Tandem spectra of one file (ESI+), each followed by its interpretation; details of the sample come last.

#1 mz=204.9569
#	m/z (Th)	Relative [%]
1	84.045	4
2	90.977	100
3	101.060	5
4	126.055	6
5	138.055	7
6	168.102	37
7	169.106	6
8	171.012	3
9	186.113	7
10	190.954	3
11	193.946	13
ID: No annotation. Retention 0.3 min.

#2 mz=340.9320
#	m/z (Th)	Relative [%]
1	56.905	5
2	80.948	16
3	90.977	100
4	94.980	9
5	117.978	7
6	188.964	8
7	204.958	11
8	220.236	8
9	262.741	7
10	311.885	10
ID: Reads as inorganic or metal-containing ion. (p = 0.80). Retention 0.3 min.

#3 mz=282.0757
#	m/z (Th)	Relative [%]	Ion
1	89.060	2
2	182.060	3	C12H8NO+
3	210.055	12	C13H8NO2+ (loss of C3H4O2)
4	210.091	5	C14H12NO+ (loss of C2O3)
5	222.113	7
6	236.092	3
7	238.086	59	C15H12NO2+ (loss of CO2)
8	239.089	4
9	282.076	100	precursor
ID: Likely formula C16H11NO4 ([M+H]+, ion C16H12NO4+). (p = 0.81). Retention 0.3 min.

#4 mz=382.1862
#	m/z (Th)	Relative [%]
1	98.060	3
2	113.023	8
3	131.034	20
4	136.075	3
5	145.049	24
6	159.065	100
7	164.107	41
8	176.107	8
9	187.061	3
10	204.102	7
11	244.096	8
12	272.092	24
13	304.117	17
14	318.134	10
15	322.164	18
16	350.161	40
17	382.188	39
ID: Candidate ion formulas, none certain: C19H28NO7+ 0.73. If C19H28NO7+: fragment formulas: 350.161 C18H24NO6+, 322.164 C17H24NO5+, 318.134 C17H20NO5+, 304.117 C16H18NO5+, 204.102 C12H14NO2+, 176.107 C11H14NO+, 164.107 C10H14NO+, 159.065 C7H11O4+, 145.049 C6H9O4+, 131.034 C5H7O4+, 113.023 C5H5O3+. Mass differences fit CH4O to 350.161, C2H4O2 to 322.164. Retention 0.3 min.

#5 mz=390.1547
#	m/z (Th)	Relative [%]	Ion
1	198.092	9	C13H12NO+
2	214.087	99	C13H12NO2+
3	225.079	8
4	226.087	35	C14H12NO2+
5	228.102	6	C14H14NO2+
6	229.109	17	C14H15NO2+•
7	252.066	78
8	253.069	5
9	254.118	3
10	256.097	17	C15H14NO3+
11	268.060	3
12	270.076	86	C15H12NO4+
13	270.112	6	C16H16NO3+
14	284.092	51	C16H14NO4+
15	285.097	8
16	298.071	10
17	298.108	27	C17H16NO4+ (loss of C3H8O3)
18	299.113	3
19	312.088	9	C17H14NO5+ (loss of C3H10O2)
20	326.104	6	C18H16NO5+ (loss of C2H8O2)
21	358.129	100	C19H20NO6+ (loss of CH4O)
22	359.132	9
23	390.156	74	precursor
ID: Likely formula C20H23NO7 ([M+H]+, ion C20H24NO7+). (p = 0.72). Retention 0.3 min.

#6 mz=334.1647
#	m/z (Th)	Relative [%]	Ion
1	81.914	3
2	201.115	15	C13H15NO+•
3	228.103	5
4	229.110	77	C14H15NO2+•
5	230.116	6
6	256.097	8	C15H14NO3+ (loss of C3H10O2)
7	275.152	67	C16H21NO3+•
8	276.156	5
9	302.138	21	C17H20NO4+ (loss of CH4O)
10	319.034	3
11	334.165	100	precursor
ID: Tentative composition C18H24NO5+. (p = 0.70). Retention 0.3 min.

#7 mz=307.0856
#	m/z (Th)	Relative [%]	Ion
1	65.039	3	C5H5+
2	93.034	4	C6H5O+
3	95.060	2	C5H7N2+
4	108.044	3	C6H6NO+
5	120.045	7	C7H6NO+ (piece *c1ccc(NC=O)cc1)
6	122.071	2	C6H8N3+ (piece *Nc1nc(C)cc(C)n1)
7	123.079	10	C6H9N3+•
8	124.087	34	C6H10N3+ (piece *Nc1nc(C)cc(C)n1)
9	136.039	9	C7H6NO2+
10	138.055	3	C7H8NO2+
11	148.051	7	C7H6N3O+
12	171.014	3
13	184.007	24	C7H6NO3S+ (piece *S(=O)(=O)c1ccc(NC=O)cc1)
14	204.044	40	C6H10N3O3S+
15	232.096	2
16	241.109	15	C13H13N4O+ (loss of H2O2S)
17	307.086	100	precursor
ID: Likely Cc1cc(C)nc(NS(=O)(=O)c2ccc(NC=O)cc2)n1 (C13H14N4O3S, [M+H]+). Class: Benzene and substituted derivatives. (p = 0.73). Retention 0.3 min.
Candidates for C13H14N4O3S [M+H]+, with the chance of each: Cc1cc(C)nc(NS(=O)(=O)c2ccc(NC=O)cc2)n1, p=0.73 | other, p=0.27

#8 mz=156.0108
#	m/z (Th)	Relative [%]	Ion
1	65.039	28	C5H5+ (loss of CHNO2S)
2	68.050	26	C4H6N+ (loss of C2O2S)
3	72.937	42
4	73.938	3
5	74.097	3
6	78.034	3
7	79.018	3
8	90.948	17
9	92.050	53	C6H6N+ (loss of O2S)
10	96.045	4
11	108.044	100	C6H6NO+ (loss of OS)
12	108.958	4
13	109.048	5
14	110.060	34
15	113.964	66	C3NO2S+ (loss of C3H6)
16	114.966	4
17	115.964	7
18	131.974	32
19	132.959	3
20	132.978	8
21	133.975	3
22	150.969	3
23	156.012	6	precursor
ID: Likely formula C6H5NO2S ([M+H]+, ion C6H6NO2S+). (p = 0.85). Retention 0.4 min.

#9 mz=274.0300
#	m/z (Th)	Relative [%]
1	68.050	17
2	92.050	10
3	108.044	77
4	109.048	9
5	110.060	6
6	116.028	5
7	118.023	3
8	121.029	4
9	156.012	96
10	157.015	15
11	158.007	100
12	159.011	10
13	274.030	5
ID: By mass alone: 108.044 C6H6NO+, 92.050 C6H6N+, 68.050 C4H6N+. Retention 0.4 min.

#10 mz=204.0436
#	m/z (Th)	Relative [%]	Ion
1	95.061	6	C5H7N2+
2	122.072	10	C6H8N3+ (loss of H2O3S)
3	124.088	4	C6H10N3+ (loss of SO3)
4	126.055	5	C6H8NO2+ (loss of H2N2OS)
5	168.888	3
6	173.985	3
7	176.107	14
8	181.013	3
9	204.044	100	precursor
ID: Tentative composition C6H10N3O3S+. The call may need more than this one scan. (p = 0.84). Retention 0.4 min.

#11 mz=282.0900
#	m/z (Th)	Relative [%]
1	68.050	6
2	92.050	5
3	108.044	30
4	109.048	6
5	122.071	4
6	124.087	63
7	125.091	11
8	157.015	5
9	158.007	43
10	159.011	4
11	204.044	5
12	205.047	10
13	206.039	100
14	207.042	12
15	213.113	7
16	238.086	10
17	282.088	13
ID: By mass alone: 124.087 C6H10N3+, 108.044 C6H6NO+, 92.050 C6H6N+, 68.050 C4H6N+. Retention 0.4 min.

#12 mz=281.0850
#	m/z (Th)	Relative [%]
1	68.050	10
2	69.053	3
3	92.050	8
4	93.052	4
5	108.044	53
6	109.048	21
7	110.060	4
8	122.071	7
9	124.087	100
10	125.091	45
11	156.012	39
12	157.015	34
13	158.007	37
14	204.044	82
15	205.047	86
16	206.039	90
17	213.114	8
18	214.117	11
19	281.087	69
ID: By mass alone: 124.087 C6H10N3+, 122.071 C6H8N3+, 68.050 C4H6N+. Retention 0.5 min.

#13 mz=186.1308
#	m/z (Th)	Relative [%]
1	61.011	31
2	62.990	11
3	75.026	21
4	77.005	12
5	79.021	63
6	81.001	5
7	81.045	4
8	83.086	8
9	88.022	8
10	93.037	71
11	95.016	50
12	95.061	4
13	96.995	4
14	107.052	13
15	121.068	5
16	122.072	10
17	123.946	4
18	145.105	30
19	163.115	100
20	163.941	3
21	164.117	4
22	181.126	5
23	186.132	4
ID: By mass alone: 83.086 C6H11+. Retention 0.5 min.

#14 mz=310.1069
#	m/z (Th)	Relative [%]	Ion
1	66.045	3
2	87.103	3
3	238.086	29	C15H12NO2+ (loss of C3H4O2)
4	282.076	32	C16H12NO4+ (loss of C2H4)
5	310.107	100	precursor
ID: Likely formula C18H15NO4 ([M+H]+, ion C18H16NO4+). (p = 0.88). Retention 1.8 min.
Candidates for C18H15NO4 [M+H]+, with the chance of each: ethyl 4-(1,3-dioxo-4H-isoquinolin-2-yl)benzoate, CCOC(=O)c1ccc(N2C(=O)Cc3ccccc3C2=O)cc1, p=0.43 | ethyl 2-(4-hydroxyphenyl)-4-oxoquinoline-1-carboxylate, CCOC(=O)n1c(-c2ccc(O)cc2)cc(=O)c2ccccc21, p=0.14 | other, p=0.43

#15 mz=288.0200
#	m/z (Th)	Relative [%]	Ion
1	68.050	10	C4H6N+
2	92.050	6	C6H6N+
3	108.044	46	C6H6NO+
4	109.048	5
5	132.014	3
6	156.011	100	C6H6NO2S+
7	157.015	13
8	158.007	14
ID: Tentatively Cc1onc(NS(=O)(=O)c2ccc(N)cc2)c1Cl (C10H10ClN3O3S, [M+H]+). (p = 0.67). Retention 1.9 min.
Candidates for C10H10ClN3O3S [M+H]+, with the chance of each: Cc1onc(NS(=O)(=O)c2ccc(N)cc2)c1Cl, p=0.67 | other, p=0.33

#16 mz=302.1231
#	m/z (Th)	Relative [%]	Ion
1	76.044	3
2	96.044	6	C5H6NO+
3	126.055	17	C6H8NO2+
4	138.055	100	C7H8NO2+
5	159.065	16	C7H11O4+
6	168.066	21	C8H10NO3+
7	242.104	5
8	286.727	4
ID: Tentative composition C13H20NO7+. (p = 0.82). Retention 3.2 min.

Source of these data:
Species: Mus musculus
Acquired on: Q Exactive
Extract: methanol-water (1:1)
Run type: standard
Method: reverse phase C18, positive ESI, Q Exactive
Dataset: ABX 3D Mouse Plates 1-16
Tags: 3DMouse
Accession: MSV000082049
